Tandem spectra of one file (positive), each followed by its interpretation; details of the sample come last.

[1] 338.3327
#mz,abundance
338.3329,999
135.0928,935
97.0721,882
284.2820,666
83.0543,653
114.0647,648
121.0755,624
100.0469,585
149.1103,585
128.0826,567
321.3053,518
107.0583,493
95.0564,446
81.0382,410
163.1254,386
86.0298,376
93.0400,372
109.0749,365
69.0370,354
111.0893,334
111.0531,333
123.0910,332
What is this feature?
Neutral losses: NH3 to 321.3053. By mass alone: 121.0755 C7H9N2+. Elutes at 6.8 min.

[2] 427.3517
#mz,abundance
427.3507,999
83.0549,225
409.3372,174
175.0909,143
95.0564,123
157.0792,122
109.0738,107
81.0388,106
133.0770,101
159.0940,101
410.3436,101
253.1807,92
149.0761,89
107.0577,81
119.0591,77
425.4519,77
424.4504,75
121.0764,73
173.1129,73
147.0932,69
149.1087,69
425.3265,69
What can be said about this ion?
By mass alone: 121.0764 C7H9N2+. Elutes at 6.8 min.

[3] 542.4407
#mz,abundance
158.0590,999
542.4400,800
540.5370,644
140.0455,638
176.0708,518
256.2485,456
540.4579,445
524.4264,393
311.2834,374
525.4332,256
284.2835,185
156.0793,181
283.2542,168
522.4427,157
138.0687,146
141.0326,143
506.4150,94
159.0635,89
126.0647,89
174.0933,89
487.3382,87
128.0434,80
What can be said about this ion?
By mass alone: 140.0455 C5H6N3O2+. Elutes at 6.9 min.

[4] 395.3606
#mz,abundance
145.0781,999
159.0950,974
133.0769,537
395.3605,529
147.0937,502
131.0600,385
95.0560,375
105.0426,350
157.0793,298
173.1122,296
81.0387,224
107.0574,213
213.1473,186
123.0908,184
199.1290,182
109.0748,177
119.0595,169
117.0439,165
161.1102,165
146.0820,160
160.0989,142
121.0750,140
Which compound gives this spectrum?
By mass alone: 131.0600 C8H7N2+. Elutes at 6.9 min.

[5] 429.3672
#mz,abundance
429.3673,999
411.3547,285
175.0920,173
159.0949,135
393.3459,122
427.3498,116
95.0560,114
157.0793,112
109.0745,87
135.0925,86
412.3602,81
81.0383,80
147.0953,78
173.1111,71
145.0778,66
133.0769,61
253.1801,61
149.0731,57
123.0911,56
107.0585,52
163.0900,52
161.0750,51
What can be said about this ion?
Neutral losses: H2O to 411.3547, 2 H2O to 393.3459. Elutes at 6.9 min.

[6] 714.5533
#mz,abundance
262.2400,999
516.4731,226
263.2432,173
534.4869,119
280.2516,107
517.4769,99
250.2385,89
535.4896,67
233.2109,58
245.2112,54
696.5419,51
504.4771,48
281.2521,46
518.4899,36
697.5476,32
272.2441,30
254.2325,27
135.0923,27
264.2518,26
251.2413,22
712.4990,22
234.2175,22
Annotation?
Best ion formula, uncertain: C40H76NO9+. Elutes at 7.0 min.

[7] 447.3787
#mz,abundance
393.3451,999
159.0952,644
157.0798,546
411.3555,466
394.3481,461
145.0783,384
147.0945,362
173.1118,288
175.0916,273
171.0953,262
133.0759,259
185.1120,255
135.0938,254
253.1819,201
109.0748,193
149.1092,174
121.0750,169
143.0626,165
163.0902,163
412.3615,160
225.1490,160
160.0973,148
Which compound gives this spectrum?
Neutral losses: 2 H2O to 411.3555, 3 H2O to 393.3451. By mass alone: 133.0759 C8H9N2+. Elutes at 7.0 min.

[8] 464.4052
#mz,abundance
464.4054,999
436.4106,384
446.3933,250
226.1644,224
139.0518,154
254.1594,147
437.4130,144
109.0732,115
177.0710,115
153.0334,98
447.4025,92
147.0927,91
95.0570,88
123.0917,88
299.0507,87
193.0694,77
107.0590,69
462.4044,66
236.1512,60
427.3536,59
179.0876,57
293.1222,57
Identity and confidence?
Neutral losses: H2O to 446.3933. By mass alone: 123.0917 C7H11N2+. Elutes at 7.2 min.

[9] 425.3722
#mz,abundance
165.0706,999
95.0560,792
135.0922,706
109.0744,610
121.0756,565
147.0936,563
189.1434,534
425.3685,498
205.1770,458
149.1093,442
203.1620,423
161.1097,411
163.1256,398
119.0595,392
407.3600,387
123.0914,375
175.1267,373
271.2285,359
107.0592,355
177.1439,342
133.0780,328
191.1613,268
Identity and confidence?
Neutral losses: H2O to 407.3600. By mass alone: 123.0914 C7H11N2+, 121.0756 C7H9N2+. Elutes at 7.3 min.

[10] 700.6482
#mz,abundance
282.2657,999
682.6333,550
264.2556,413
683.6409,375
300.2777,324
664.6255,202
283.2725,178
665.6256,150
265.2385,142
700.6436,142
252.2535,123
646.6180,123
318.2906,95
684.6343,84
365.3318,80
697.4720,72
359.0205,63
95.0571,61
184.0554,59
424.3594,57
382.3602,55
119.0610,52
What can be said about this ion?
Best ion formula, uncertain: C42H86NO6+. A better scan would help confirm this. Much of the strong signal is not assigned to this ion. Elutes at 7.4 min.

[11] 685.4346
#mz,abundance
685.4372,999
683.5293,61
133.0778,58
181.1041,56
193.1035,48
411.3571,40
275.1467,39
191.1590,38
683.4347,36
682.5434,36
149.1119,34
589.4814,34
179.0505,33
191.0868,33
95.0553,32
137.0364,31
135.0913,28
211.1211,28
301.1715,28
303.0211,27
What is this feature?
Best ion formula, uncertain: C42H63NaO4P+. Another ion of the same compound would help confirm this. Elutes at 7.5 min.

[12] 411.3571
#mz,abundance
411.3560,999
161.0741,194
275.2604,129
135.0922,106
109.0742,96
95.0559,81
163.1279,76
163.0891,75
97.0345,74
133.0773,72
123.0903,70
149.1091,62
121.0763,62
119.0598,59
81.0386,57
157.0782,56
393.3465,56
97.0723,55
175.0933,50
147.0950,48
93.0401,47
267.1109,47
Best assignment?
Neutral losses: H2O to 393.3465. By mass alone: 121.0763 C7H9N2+. Elutes at 7.9 min.

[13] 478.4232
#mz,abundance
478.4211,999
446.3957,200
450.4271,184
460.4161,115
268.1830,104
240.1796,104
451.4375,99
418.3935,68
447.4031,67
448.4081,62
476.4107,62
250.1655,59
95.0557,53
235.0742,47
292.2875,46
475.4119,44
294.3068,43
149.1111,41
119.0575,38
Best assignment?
Neutral losses: CO to 450.4271, CH4O to 446.3957. Elutes at 7.9 min.

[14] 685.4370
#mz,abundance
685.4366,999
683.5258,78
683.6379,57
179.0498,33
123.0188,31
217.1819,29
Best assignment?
The ion is C42H63NaO4P+. Another ion of the same compound would help confirm this. Elutes at 8.2 min.

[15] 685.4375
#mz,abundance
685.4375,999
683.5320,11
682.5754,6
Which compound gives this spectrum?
The ion is C42H63NaO4P+. Another ion of the same compound would help confirm this. Elutes at 8.3 min.

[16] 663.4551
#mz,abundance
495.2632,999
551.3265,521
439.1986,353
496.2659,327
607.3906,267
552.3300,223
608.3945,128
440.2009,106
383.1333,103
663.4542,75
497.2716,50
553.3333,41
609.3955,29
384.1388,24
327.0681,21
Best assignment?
The ion is C42H64O4P+. A better scan would help confirm this. Elutes at 8.4 min.

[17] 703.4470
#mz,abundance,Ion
551.3280,999,C34H48O4P+
607.3917,914,C38H56O4P+ loss of C4H9NaO
495.2630,824,C28H41NaO4P+
663.4540,551,C42H64O4P+ loss of HNaO
439.1981,190,
355.0626,103,
701.5521,83,
552.3311,75,
701.4436,58,
700.5859,51,
299.0471,49,
496.2693,46,
701.3893,41,
97.0722,34,
429.0830,34,
Identity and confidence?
Best ion formula, uncertain: C42H65NaO5P+. Estimated probability 0.87. Elutes at 8.5 min.

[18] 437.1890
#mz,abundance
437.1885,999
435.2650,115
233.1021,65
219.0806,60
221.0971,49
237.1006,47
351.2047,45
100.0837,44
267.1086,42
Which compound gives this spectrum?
Best ion formula, uncertain: C25H29N2O3S+. A better scan would help confirm this. Elutes at 8.6 min.

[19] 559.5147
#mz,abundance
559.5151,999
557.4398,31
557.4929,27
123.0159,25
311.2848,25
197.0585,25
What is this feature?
Likely inorganic or metal-containing ion. A better scan would help confirm this. Estimated probability 0.78. Elutes at 8.7 min.

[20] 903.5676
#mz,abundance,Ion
903.5667,999,C55H75N4O7+ precursor
520.2441,570,C29H34N3O6+
606.2826,520,C36H38N4O5+•
607.2872,233,
886.5610,224,C55H74N4O6+•
519.2396,195,C32H31N4O3+
521.2496,188,
575.2643,184,C35H35N4O4+
492.2516,143,
460.2214,132,C24H32N2O7+•
885.5573,130,
887.5684,122,
635.2891,112,C39H41NO7+•
548.2745,105,C31H38N3O6+
661.3029,90,C39H41N4O6+
593.2758,83,C35H37N4O5+
505.2220,70,
493.2526,61,
461.2264,57,
576.2685,56,
547.2680,44,C33H39O7+
459.2173,44,
Which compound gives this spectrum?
Best ion formula, uncertain: C55H75N4O7+. This spectrum alone may not be enough to confirm it. Estimated probability 0.52. Elutes at 8.7 min.

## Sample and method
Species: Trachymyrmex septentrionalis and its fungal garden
MS platform: impact HD
Latitude and longitude as deposited: 34.70 N, 78.62 W
Material: fungus garden
Extract: dichloromethane:methanol 2:1
Chamber: top
Dataset: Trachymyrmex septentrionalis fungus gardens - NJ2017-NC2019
